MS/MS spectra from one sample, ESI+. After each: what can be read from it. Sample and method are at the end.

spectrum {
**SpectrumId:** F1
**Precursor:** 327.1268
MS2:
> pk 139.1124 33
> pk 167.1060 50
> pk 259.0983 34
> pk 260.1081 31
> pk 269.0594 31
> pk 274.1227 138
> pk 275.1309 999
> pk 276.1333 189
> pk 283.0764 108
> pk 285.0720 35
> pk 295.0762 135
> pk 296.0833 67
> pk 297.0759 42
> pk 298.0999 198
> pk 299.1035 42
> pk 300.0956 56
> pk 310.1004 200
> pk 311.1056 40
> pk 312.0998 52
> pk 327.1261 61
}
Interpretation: Ion C19H20ClN2O+, likely [M+H]+ of C19H19ClN2O; structure open. Elutes at 3.3 min.

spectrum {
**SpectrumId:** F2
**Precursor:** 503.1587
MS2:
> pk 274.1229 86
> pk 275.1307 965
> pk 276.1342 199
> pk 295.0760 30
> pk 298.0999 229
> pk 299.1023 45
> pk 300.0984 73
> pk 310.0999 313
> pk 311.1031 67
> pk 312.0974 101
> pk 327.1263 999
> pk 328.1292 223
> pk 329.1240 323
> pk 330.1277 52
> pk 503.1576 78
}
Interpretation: [M+H]+ of C25H27ClN2O7; a weak lead is O=C(O)C1OC(Oc2cnc3c(c2)CCc2cc(Cl)ccc2C3=C2CCNCC2)C(O)C(O)C1O or something close to it. Confidence 0.54. Elutes at 3.1 min.
Peak formulas, by exact mass: 503.1576: C25H28ClN2O7+ precursor | 327.1263: C19H20ClN2O+ (loss of C6H8O6) | 310.0999: C19H17ClNO+ (loss of C6H11NO6) | 298.0999: C18H17ClNO+ | 275.1307: C16H20ClN2+ | 274.1229: C19H16NO+
Ranked candidates for C25H27ClN2O7 [M+H]+: O=C(O)C1OC(Oc2cnc3c(c2)CCc2cc(Cl)ccc2C3=C2CCNCC2)C(O)C(O)C1O, p=0.54 | none of these, p=0.46

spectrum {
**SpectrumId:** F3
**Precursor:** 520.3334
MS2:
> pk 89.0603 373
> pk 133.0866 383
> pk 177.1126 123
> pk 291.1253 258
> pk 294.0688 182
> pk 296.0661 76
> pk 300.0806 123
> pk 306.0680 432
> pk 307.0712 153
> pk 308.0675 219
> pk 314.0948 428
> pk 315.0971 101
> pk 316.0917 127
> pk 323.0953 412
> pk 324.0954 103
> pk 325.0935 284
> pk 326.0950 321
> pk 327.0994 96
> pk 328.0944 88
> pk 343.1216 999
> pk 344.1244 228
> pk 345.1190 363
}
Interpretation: Composition C22H50NO12+; not identified further. This scan alone may not settle the call. Much of the strong signal is not assigned to this ion. Elutes at 3.2 min.

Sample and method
Sample origin: Homo sapiens
Acquired on: maXis
Study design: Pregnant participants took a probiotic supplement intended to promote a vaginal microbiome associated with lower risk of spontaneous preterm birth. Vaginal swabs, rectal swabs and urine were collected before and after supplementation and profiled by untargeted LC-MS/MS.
Material: urine
Method: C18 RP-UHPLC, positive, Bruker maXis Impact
Clinical group: pregnant
Treatment: after probiotic supplement
Title: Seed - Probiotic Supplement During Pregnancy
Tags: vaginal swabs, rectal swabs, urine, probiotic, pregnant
